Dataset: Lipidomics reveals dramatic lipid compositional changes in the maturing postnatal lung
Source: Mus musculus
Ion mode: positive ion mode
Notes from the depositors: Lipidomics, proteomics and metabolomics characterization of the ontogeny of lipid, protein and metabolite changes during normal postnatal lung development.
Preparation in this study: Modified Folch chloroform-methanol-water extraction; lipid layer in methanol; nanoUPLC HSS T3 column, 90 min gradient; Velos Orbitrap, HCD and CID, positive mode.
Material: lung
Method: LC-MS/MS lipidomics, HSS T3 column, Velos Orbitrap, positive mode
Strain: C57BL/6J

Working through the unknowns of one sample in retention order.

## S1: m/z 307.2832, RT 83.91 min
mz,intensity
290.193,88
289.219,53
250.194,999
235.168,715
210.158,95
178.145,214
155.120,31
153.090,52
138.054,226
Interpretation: The ion is C18H35N4+. This scan alone may not settle the call. Much of the strong signal is not assigned to this ion.

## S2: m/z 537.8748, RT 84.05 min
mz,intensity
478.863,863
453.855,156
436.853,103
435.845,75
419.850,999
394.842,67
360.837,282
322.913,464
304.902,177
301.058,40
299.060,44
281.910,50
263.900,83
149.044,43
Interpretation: Reads as inorganic or metal-containing ion.

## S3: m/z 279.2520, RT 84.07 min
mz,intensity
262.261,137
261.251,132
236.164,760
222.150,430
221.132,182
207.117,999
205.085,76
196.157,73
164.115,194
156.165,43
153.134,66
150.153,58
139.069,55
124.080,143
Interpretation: Best ion formula, uncertain: C16H31N4+. This scan alone may not settle the call. Much of the strong signal is not assigned to this ion.
